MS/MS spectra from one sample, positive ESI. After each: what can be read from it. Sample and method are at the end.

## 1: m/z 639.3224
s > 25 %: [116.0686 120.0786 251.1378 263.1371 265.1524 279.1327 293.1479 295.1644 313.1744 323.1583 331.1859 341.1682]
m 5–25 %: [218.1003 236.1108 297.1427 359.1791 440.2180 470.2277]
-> Best ion formula, uncertain: C30H47N4O11+. Retention 3.3 min.
Peaks:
116.0686 C5H10NO2+
120.0786 C8H10N+
218.1003 C9H16NO5+
236.1108 C9H18NO6+
251.1378 C13H19N2O3+
263.1371 C14H19N2O3+
265.1524 C14H21N2O3+
297.1427 C14H21N2O5+
440.2180 C17H34N3O10+ loss of C13H13NO
470.2277 C18H36N3O11+ loss of C12H11N
Candidates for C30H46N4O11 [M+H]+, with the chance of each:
14% CC(C)CC(NC(=O)C(NCC(=O)C(O)C(O)C(O)CO)C(C)O)C(=O)NC(Cc1ccccc1)C(=O)N1CCCC1C(=O)O (in silico)
86% none of these

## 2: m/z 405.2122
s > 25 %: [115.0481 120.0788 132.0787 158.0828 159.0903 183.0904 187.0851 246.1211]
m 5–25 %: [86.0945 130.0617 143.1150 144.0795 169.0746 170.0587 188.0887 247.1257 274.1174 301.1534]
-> Tentatively CCC(C)C(NC(=O)C(Cc1c[nH]c2ccccc12)NC(=O)C(N)CO)C(=O)O or a related isomer (C20H28N4O5, [M+H]+). Class: Carboxylic acids and derivatives. Retention 3.3 min.
Peaks:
86.0945 C5H12N+
115.0481 C4H7N2O2+
120.0788 C8H10N+
132.0787 C9H10N+
143.1150 C7H15N2O+
144.0795 C10H10N+
159.0903 C10H11N2+
169.0746 C11H9N2+
170.0587 C11H8NO+
183.0904 C12H11N2+
187.0851 C11H11N2O+
246.1211 C13H16N3O2+ loss of C7H13NO3
301.1534 C17H21N2O3+ loss of C3H8N2O2
Candidates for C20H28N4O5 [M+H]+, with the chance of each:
18% CCC(C)C(NC(=O)C(Cc1c[nH]c2ccccc12)NC(=O)C(N)CO)C(=O)O
10% CC(C)CC(NC(=O)C(Cc1c[nH]c2ccccc12)NC(=O)C(N)CO)C(=O)O
72% none of these

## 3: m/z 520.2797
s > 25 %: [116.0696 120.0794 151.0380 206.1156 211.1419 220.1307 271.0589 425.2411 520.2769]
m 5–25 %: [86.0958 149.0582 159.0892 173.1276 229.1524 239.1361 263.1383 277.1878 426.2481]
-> Low-mass fragments fit 116.0696 C5H10NO2+, 86.0958 C5H12N+. No formula scored well. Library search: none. Retention 3.3 min.

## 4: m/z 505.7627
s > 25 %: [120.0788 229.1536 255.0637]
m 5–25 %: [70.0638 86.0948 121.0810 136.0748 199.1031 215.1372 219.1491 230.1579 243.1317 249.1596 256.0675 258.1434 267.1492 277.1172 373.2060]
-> Low-mass fragments fit 86.0948 C5H12N+, 70.0638 C4H8N+. No formula scored well. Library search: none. Retention 3.4 min.

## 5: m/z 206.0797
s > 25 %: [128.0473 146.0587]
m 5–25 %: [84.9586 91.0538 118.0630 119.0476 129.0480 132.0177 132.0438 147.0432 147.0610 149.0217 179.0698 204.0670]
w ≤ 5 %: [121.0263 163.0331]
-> [M+H]+ of C11H11NO3; best candidate, uncertain: Methyl oxindole-3-acetate, COC(=O)CC1C(=O)Nc2ccccc21. Class: Indoles and derivatives. Retention 3.4 min.
Peaks:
91.0538 C7H7+ loss of C4H5NO3
118.0630 C8H8N+ loss of C3H4O3
119.0476 C8H7O+ loss of C3H5NO2
121.0263 C7H5O2+ loss of C4H7NO
128.0473 C9H6N+ loss of C2H6O3
132.0438 C8H6NO+ loss of C3H6O2
146.0587 C9H8NO+ loss of C2H4O2
147.0432 C9H7O2+ loss of C2H5NO
149.0217 C8H5O3+ loss of C3H7N
179.0698 C10H11O3+ loss of HCN
Candidates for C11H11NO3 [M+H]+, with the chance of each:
67% Methyl oxindole-3-acetate, COC(=O)CC1C(=O)Nc2ccccc21
4% 2-(4-oxo-2,3-dihydro-1H-quinolin-2-yl)acetic acid, O=C(O)CC1CC(=O)c2ccccc2N1
29% none of these

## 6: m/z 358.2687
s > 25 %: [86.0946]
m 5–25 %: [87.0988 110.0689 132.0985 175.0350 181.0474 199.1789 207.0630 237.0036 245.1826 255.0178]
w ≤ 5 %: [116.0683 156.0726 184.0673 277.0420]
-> Likely formula C18H35N3O4 ([M+H]+, ion C18H36N3O4+). Retention 3.4 min.
Peaks:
86.0946 C5H12N+
110.0689 C5H8N3+
116.0683 C5H10NO2+
181.0474 C9H9O4+ loss of C9H27N3
199.1789 C11H23N2O+ loss of C7H13NO3
245.1826 C12H25N2O3+ loss of C6H11NO
Candidates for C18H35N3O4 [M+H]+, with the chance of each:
15% Leu-leu-leu, CC(C)CC(N)C(=O)NC(CC(C)C)C(=O)NC(CC(C)C)C(=O)O
4% Ile-Ile-Ile, CCC(C)C(N)C(=O)NC(C(=O)NC(C(=O)O)C(C)CC)C(C)CC
81% none of these

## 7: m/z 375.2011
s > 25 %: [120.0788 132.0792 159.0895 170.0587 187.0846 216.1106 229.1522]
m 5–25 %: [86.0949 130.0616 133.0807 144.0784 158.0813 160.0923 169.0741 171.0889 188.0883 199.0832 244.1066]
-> Tentatively CCC(C)C(NC(=O)C(Cc1c[nH]c2ccccc12)NC(=O)CN)C(=O)O or a related isomer (C19H26N4O4, [M+H]+). Class: Carboxylic acids and derivatives. Retention 3.4 min.
Peaks:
86.0949 C5H12N+
120.0788 C8H10N+
132.0792 C9H10N+
144.0784 C10H10N+
159.0895 C10H11N2+
169.0741 C11H9N2+
170.0587 C11H8NO+
171.0889 C11H11N2+
187.0846 C11H11N2O+ loss of C8H16N2O3
199.0832 C12H11N2O+ loss of C7H16N2O3
216.1106 C12H14N3O+ loss of C7H13NO3
229.1522 C11H21N2O3+ loss of C8H6N2O
244.1066 C13H14N3O2+ loss of C6H13NO2
Candidates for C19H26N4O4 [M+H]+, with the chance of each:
14% CCC(C)C(NC(=O)C(Cc1c[nH]c2ccccc12)NC(=O)CN)C(=O)O
14% CC(C)CC(NC(=O)C(Cc1c[nH]c2ccccc12)NC(=O)CN)C(=O)O
72% none of these

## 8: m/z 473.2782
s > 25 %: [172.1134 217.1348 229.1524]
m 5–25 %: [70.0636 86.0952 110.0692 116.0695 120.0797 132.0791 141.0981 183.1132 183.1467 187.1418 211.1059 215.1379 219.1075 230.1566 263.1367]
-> Likely formula C22H40N4O5S ([M+H]+, ion C22H41N4O5S+). Retention 3.5 min.
Peaks:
70.0636 C4H8N+
86.0952 C5H12N+
110.0692 C5H8N3+
116.0695 C5H10NO2+
120.0797 C8H10N+
132.0791 C9H10N+
172.1134 C9H18NS+
183.1467 C10H19N2O+
187.1418 C9H19N2O2+
211.1059 C10H15N2O3+
215.1379 C10H19N2O3+
217.1348 C10H21N2OS+
219.1075 C7H15N4O4+
229.1524 C11H21N2O3+
263.1367 C14H19N2O3+

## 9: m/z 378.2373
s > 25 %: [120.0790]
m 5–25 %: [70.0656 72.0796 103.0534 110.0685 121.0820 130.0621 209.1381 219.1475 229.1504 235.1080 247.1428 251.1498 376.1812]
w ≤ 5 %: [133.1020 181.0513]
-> Likely formula C20H31N3O4 ([M+H]+, ion C20H32N3O4+). Retention 3.5 min.
Peaks:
70.0656 C4H8N+
72.0796 C4H10N+
103.0534 C8H7+
120.0790 C8H10N+
219.1475 C13H19N2O+ loss of C7H13NO3
229.1504 C11H21N2O3+ loss of C9H11NO
235.1080 C17H15O+ loss of C3H17N3O3
247.1428 C14H19N2O2+ loss of C6H13NO2
Candidates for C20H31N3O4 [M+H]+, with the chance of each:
5% Phe-Val-Ile, CCC(C)C(NC(=O)C(NC(=O)C(N)Cc1ccccc1)C(C)C)C(=O)O
5% Phe-Leu-Val, CC(C)CC(NC(=O)C(N)Cc1ccccc1)C(=O)NC(C(=O)O)C(C)C
4% Phe-Ile-Val, CCC(C)C(NC(=O)C(N)Cc1ccccc1)C(=O)NC(C(=O)O)C(C)C
86% none of these

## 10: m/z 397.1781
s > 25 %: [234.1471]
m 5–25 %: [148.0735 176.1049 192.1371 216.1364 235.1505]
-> Best ion formula, uncertain: C19H29N2O5S+. Retention 3.6 min.
Peaks:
148.0735 C9H10NO+
176.1049 C11H14NO+
192.1371 C12H18NO+
216.1364 C14H18NO+ loss of C5H11NO4S
234.1471 C14H20NO2+ loss of C5H9NO3S

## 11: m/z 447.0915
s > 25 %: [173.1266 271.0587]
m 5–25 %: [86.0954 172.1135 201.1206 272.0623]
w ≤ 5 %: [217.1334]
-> Ranked ion formulas (unconfirmed): C18H24KN4O3S2+, score 0.65. If right, neutral C18H24N4O3S2, [M+K]+. Assuming C18H24KN4O3S2+: main product ions: 201.1206 C9H17N2O3+, 173.1266 C8H17N2O2+, 172.1135 C9H18NS+, 86.0954 C5H12N+. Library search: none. Retention 3.6 min.

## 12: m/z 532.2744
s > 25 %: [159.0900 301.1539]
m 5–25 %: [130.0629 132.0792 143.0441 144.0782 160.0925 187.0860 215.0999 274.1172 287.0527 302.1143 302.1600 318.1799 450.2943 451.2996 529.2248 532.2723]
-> Likely formula C26H37N5O7 ([M+H]+, ion C26H38N5O7+). Class: Polypeptides. Retention 3.6 min.
Peaks:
130.0629 C9H8N+
132.0792 C9H10N+
143.0441 C5H7N2O3+
144.0782 C10H10N+
159.0900 C10H11N2+
187.0860 C11H11N2O+
215.0999 C9H15N2O4+
301.1539 C17H21N2O3+
532.2723 C26H38N5O7+ precursor
Candidates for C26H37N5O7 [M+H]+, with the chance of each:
8% CCC(C)C(NC(=O)C(Cc1c[nH]c2ccccc12)NC(=O)C(CC(=O)O)NC(=O)C(N)C(C)C)C(=O)O (in silico)
4% CC(C)CC(NC(=O)C(Cc1c[nH]c2ccccc12)NC(=O)C(CC(=O)O)NC(=O)C(N)C(C)C)C(=O)O (in silico)
88% none of these

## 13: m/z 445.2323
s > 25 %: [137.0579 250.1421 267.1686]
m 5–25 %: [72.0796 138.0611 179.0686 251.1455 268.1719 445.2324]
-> [M+H]+ of C24H32N2O6; best candidate, uncertain: JBIR-94, COc1cc(CCC(=O)NCCCCNC(=O)CCc2ccc(O)c(OC)c2)ccc1O. Class: Phenols. Retention 3.7 min.
Peaks:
72.0796 C4H10N+
137.0579 C8H9O2+
179.0686 C10H11O3+
250.1421 C14H20NO3+ loss of C10H13NO3
267.1686 C14H23N2O3+ loss of C10H10O3
445.2324 C24H33N2O6+ precursor
Candidates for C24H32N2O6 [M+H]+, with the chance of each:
69% JBIR-94, COc1cc(CCC(=O)NCCCCNC(=O)CCc2ccc(O)c(OC)c2)ccc1O
31% none of these

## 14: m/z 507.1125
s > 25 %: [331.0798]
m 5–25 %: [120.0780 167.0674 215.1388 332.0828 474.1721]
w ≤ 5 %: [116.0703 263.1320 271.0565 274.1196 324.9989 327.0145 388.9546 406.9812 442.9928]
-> Best ion formula, uncertain: C23H23O13+. Retention 3.7 min.
Peaks:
167.0674 C9H11O3+
271.0565 C15H11O5+
324.9989 C9H9O13+ loss of C14H14
327.0145 C9H11O13+ loss of C14H12
331.0798 C17H15O7+ loss of C6H8O6
Candidates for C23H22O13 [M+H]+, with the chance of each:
24% 7-GlcA tricin, COc1cc(-c2cc(=O)c3c(O)cc(OC4OC(C(=O)O)C(O)C(O)C4O)cc3o2)cc(OC)c1O
76% none of these

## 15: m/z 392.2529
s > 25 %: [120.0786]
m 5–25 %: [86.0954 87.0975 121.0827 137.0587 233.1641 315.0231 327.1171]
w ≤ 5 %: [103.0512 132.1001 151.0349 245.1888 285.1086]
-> Tentatively Phe-Ile-Leu, CCC(C)C(NC(=O)C(N)Cc1ccccc1)C(=O)NC(CC(C)C)C(=O)O or a related isomer (C21H33N3O4, [M+H]+). Class: Polypeptides. Retention 3.8 min.
Peaks:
86.0954 C5H12N+
120.0786 C8H10N+
132.1001 C6H14NO2+
137.0587 C8H9O2+
233.1641 C14H21N2O+ loss of C7H13NO3
245.1888 C17H25O+ loss of C4H9N3O3

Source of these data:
Sample origin: Mus musculus
Mass spectrometer: maXis
Study design: Fecal metabolomics of mice in a study of how CRTAM modulation affects the balance between gut microbiota and the mucosal immune system, at baseline and during enteric Salmonella infection. Fecal samples were collected from individual mice at several days around infection, alongside extraction blanks.
Sex: male
Health: unhealthy (Salmonella infected)
Time: day 11
Extract: 50% methanol
Treatment: Salmonella infection
Method: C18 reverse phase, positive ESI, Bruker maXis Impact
Material: feces
Dataset: SEED - Mouse Fecal Samples
